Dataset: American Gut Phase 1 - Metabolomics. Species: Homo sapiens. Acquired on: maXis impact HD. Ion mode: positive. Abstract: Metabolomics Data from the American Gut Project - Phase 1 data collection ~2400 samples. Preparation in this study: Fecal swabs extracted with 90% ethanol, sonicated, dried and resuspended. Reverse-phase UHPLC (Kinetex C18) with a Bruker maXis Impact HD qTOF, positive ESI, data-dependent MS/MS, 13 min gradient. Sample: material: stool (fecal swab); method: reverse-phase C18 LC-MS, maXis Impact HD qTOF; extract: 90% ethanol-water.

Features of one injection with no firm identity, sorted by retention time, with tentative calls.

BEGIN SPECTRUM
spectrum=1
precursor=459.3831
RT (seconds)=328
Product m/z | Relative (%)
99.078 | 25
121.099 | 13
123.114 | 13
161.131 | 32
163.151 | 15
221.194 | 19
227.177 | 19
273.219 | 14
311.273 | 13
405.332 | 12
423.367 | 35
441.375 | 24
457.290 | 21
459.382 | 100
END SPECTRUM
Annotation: Composition C30H51O3+; not identified further.

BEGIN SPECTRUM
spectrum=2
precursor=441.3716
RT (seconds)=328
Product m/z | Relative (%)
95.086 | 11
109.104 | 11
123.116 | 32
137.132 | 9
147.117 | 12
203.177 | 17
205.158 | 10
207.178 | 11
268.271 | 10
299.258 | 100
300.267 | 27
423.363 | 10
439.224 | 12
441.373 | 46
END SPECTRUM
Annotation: Ion formula probably C30H49O2+. Some main peaks are unassigned, so the spectrum may be mixed.

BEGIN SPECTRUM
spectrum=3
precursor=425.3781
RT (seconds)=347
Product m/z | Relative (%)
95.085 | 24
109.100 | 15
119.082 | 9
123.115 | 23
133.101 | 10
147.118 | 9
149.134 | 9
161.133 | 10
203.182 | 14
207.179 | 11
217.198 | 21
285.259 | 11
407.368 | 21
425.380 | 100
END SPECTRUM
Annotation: Small ions: 133.101 C10H13+, 109.100 C8H13+, 95.085 C7H11+.

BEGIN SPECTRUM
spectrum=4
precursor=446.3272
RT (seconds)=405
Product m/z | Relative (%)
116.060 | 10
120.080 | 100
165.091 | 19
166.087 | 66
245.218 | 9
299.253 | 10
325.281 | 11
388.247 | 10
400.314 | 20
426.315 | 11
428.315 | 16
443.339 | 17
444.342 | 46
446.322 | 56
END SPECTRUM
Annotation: Composition C27H44NO4+; not identified further.

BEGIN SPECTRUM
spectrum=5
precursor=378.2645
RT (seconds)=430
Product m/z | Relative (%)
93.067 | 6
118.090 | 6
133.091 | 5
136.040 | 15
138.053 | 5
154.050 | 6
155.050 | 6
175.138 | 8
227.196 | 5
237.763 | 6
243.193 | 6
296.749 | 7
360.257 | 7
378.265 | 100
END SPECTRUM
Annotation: Composition C22H36NO4+; not identified further.

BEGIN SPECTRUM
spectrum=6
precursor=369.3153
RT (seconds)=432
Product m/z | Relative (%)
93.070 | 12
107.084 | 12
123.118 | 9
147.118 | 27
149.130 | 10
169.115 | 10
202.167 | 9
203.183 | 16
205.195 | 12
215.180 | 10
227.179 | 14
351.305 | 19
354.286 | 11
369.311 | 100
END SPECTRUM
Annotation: Mass differences fit H2O to 351.305. Small ions: 107.084 C8H11+, 93.070 C7H9+.

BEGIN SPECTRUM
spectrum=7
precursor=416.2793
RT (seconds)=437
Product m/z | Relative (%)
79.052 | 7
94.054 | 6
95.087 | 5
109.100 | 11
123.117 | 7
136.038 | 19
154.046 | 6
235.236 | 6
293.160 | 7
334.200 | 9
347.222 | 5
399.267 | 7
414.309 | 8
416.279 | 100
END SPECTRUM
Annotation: Small ions: 123.117 C9H15+, 109.100 C8H13+.

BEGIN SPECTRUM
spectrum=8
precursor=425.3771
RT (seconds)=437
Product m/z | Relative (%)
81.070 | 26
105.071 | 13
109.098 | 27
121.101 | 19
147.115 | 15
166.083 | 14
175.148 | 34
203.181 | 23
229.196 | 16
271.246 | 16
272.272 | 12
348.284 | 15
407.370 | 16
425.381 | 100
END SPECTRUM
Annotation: Small ions: 121.101 C9H13+, 81.070 C6H9+.

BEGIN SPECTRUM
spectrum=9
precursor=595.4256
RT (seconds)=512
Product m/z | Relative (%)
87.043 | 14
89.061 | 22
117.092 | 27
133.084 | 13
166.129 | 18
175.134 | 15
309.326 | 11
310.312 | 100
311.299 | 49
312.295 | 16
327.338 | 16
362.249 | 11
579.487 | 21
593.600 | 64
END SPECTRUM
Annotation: Small ions: 87.043 C4H7O2+.

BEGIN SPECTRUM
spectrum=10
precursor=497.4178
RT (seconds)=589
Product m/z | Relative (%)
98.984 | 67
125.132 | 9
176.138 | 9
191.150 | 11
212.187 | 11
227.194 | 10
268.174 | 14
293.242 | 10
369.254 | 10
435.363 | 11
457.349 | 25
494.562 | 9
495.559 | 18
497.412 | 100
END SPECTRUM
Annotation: Small ions: 125.132 C9H17+.

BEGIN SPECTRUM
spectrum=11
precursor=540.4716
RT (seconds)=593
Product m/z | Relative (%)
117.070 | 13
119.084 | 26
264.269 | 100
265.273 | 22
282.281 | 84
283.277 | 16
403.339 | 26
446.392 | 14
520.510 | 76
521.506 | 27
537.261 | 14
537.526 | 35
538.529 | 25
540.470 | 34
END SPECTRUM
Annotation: Small ions: 119.084 C9H11+, 117.070 C9H9+.
